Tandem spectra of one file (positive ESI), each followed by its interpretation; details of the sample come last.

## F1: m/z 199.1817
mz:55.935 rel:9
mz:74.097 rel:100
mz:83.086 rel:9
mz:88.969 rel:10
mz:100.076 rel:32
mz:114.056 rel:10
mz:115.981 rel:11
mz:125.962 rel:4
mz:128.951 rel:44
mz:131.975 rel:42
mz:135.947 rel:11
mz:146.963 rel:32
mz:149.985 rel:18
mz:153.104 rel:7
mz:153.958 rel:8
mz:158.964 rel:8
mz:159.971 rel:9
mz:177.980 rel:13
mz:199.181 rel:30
C11H23N2O+; most likely C11H22N2O as [M+H]+. No structure assigned. Much of the strong signal is not assigned to this ion. Observed at 4.4 min.

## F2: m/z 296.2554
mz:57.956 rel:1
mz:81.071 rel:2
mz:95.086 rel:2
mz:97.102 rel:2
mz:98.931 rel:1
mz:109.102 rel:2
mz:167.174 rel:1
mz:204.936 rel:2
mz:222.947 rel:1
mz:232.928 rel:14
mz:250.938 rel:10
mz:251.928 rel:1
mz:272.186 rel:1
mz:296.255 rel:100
Fragments with one fitting formula: 95.086 C7H11+, 81.071 C6H9+. Observed at 4.3 min.

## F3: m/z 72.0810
mz:55.055 rel:51 assignment:C4H7+
mz:56.050 rel:8 assignment:C3H6N+
mz:57.058 rel:13
mz:59.521 rel:11
mz:60.959 rel:3
mz:68.527 rel:5
mz:72.081 rel:100 assignment:C4H10N+ precursor
C4H10N+; most likely C4H9N as [M+H]+. No structure assigned. Estimated probability 0.90. Observed at 4.5 min.
Ranked candidates: 42% Pyrrolidine, C1CCNC1 as [M+H]+; 5% 1-amino-2-methylpropan-2-ol, CC(C)(O)CN as [M+H-H2O]+; 53% something else

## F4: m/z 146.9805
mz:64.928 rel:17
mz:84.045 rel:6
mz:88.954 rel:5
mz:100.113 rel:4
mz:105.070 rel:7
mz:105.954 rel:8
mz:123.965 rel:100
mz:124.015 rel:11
Reads as inorganic or metal-containing ion. A better scan would help confirm this. Estimated probability 0.77. Observed at 4.3 min.

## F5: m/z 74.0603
mz:56.050 rel:45 assignment:C3H6N+
mz:57.034 rel:17 assignment:C3H5O+
mz:57.045 rel:2
mz:58.030 rel:2 assignment:C2H4NO+
mz:59.522 rel:9
mz:60.022 rel:2
mz:60.521 rel:2
mz:68.527 rel:6
mz:71.029 rel:12
mz:74.060 rel:100 assignment:C3H8NO+ precursor
C3H8NO+; most likely C3H7NO as [M+H]+. No structure assigned. Estimated probability 0.93. Observed at 4.4 min.
Ranked candidates for C3H7NO [M+H]+: 42% Aminoacetone, CC(=O)CN; 6% Acetone oxime, CC(C)=NO; 3% N-Methylacetamide, CNC(C)=O; 3% 3-Aminopropanal, NCCC=O; 46% something else

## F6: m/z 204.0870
mz:59.061 rel:4
mz:60.045 rel:8 assignment:C2H6NO+
mz:84.045 rel:60 assignment:C4H6NO+
mz:84.960 rel:33
mz:96.045 rel:6 assignment:C5H6NO+
mz:98.061 rel:5 assignment:C5H8NO+
mz:102.971 rel:7
mz:113.964 rel:44
mz:116.054 rel:7
mz:116.955 rel:5
mz:124.089 rel:5
mz:126.055 rel:100 assignment:C6H8NO2+
mz:127.059 rel:6
mz:131.976 rel:23
mz:138.055 rel:42 assignment:C7H8NO2+
mz:144.068 rel:23
mz:147.083 rel:5
mz:162.009 rel:25
mz:163.004 rel:8
mz:168.215 rel:4
mz:186.077 rel:10 assignment:C8H12NO4+
mz:188.856 rel:5
Tentatively N-acetylglucosamine, CC(=O)NC1C(O)OC(CO)C(O)C1O or a related isomer (C8H15NO6, [M+H-H2O]+). Likely class: Organooxygen compounds. Estimated probability 0.58. Observed at 4.4 min.
Ranked candidates: 36% N-acetylglucosamine, CC(=O)NC1C(O)OC(CO)C(O)C1O as [M+H-H2O]+; 4% N-Acetyl-D-Mannosamine, CC(=O)NC(C=O)C(O)C(O)C(O)CO as [M+H-H2O]+; 3% CC1=NC2C(O1)OC(CO)C(O)C2O as [M+H]+; 57% something else

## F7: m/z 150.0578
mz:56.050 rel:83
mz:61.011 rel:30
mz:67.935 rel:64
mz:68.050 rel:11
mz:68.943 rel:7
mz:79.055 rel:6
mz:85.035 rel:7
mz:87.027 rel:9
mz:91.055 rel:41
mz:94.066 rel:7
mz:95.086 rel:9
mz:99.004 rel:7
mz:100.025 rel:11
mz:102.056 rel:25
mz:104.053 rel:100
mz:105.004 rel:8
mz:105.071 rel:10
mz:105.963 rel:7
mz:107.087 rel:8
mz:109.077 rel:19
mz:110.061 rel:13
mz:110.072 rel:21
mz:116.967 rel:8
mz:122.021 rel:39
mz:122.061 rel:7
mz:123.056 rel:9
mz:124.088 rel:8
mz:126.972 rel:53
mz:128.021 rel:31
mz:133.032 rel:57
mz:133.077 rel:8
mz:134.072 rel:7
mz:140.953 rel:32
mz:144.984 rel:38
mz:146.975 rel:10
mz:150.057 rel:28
Composition C5H12NO2S+; not identified further. A better scan would help confirm this. Observed at 4.4 min.

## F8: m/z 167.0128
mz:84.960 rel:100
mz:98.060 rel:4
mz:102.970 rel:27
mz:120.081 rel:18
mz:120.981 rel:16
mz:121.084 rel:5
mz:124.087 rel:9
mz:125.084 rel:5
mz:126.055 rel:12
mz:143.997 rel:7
Likely calcium adduct ion: CaC5H7N2O2+. A better scan would help confirm this. Estimated probability 0.84. Observed at 4.5 min.

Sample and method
MS platform: Q-Exactive
Study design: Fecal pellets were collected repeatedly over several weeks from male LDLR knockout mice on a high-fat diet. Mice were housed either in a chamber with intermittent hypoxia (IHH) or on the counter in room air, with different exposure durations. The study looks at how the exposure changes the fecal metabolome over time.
This injection: run type: blank
Data set: Mouse Fecal Metabolites
MassIVE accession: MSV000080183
